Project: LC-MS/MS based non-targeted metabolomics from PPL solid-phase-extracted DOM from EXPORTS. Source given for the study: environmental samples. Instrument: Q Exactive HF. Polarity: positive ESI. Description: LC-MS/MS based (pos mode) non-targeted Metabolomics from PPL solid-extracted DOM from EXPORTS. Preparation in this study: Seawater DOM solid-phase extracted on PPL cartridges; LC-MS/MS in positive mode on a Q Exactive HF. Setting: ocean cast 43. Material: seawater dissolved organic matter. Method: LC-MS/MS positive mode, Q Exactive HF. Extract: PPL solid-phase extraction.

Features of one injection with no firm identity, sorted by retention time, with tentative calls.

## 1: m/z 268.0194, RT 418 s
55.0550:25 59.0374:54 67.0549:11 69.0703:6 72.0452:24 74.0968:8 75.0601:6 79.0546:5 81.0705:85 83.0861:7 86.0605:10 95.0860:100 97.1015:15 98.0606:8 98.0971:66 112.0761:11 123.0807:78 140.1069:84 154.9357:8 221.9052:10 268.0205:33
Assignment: By mass alone: 67.0549 C5H7+.

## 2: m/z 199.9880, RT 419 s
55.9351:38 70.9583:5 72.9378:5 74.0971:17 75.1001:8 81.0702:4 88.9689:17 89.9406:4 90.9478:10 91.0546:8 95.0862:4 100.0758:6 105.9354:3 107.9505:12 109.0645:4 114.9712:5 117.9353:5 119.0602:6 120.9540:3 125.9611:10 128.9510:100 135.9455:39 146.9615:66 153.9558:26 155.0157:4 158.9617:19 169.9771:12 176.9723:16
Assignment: Likely inorganic or metal-containing ion. Estimated probability 0.80.

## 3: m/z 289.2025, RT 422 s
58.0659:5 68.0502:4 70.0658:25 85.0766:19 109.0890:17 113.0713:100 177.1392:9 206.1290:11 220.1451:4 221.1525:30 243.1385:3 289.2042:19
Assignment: By mass alone: 113.0713 C5H9N2O+, 85.0766 C4H9N2+, 70.0658 C4H8N+. Possible markers: 70.0658 (proline immonium). Formula candidates: C16H25N4O+, score 0.49.

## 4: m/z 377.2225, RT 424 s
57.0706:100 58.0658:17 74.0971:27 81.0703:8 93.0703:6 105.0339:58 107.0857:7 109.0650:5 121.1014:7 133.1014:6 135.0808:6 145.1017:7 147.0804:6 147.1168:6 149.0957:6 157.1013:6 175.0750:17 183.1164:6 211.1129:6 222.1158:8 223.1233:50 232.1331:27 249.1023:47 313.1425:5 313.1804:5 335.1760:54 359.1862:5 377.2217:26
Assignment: Ion formula probably C24H29N2O2+. This scan alone may not settle the call. Estimated probability 0.86.
Fragment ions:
m/z 57.0706 C4H9+
m/z 58.0658 C3H8N+
m/z 74.0971 C4H12N+
m/z 81.0703 C6H9+
m/z 93.0703 C7H9+
m/z 105.0339 C7H5O+
m/z 107.0857 C8H11+
m/z 109.0650 C7H9O+
m/z 121.1014 C9H13+
m/z 133.1014 C10H13+
m/z 135.0808 C9H11O+
m/z 145.1017 C11H13+
m/z 147.0804 C10H11O+
m/z 147.1168 C11H15+
m/z 149.0957 C10H13O+
m/z 157.1013 C12H13+
m/z 175.0750 C11H11O2+
m/z 211.1129 C15H15O+
m/z 223.1233 C15H15N2+
m/z 232.1331 C14H18NO2+
m/z 249.1023 C16H13N2O+
m/z 335.1760 C21H23N2O2+
m/z 377.2217 C24H29N2O2+ (precursor)

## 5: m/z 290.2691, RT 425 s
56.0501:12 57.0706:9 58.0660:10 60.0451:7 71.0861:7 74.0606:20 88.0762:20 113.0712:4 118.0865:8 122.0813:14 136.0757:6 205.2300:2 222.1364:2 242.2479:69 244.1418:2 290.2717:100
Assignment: By mass alone: 122.0813 C4H12NO3+, 118.0865 C5H12NO2+, 88.0762 C4H10NO+, 74.0606 C3H8NO+, 71.0861 C5H11+, 56.0501 C3H6N+.

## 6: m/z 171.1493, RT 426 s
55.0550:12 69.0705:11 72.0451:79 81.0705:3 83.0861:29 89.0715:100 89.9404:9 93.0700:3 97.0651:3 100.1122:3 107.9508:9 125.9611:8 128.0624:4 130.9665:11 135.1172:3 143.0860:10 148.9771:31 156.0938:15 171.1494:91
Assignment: C9H19N2O+; most likely C9H18N2O as [M+H]+. No structure assigned. Estimated probability 0.87.
Possible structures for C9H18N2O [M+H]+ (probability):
0.49 3-Cyclohexyl-1,1-dimethylurea, CN(C)C(=O)NC1CCCCC1
0.51 not listed
Fragment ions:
m/z 55.0550 C4H7+
m/z 69.0705 C5H9+
m/z 72.0451 C3H6NO+
m/z 83.0861 C6H11+
m/z 89.0715 C3H9N2O+
m/z 171.1494 C9H19N2O+ (precursor)

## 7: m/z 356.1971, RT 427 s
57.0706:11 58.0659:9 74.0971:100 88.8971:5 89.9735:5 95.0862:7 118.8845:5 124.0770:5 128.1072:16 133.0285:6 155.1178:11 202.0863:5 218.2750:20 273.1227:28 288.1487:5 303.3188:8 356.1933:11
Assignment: By mass alone: 128.1072 C7H14NO+, 95.0862 C7H11+, 74.0971 C4H12N+. Formula candidates: C20H26N3O3+, score 0.19.

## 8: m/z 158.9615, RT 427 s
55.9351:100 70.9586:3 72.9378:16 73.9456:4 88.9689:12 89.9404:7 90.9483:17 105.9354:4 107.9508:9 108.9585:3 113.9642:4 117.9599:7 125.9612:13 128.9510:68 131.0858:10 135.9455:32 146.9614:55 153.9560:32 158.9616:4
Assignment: Likely inorganic or metal-containing ion. Estimated probability 0.80.
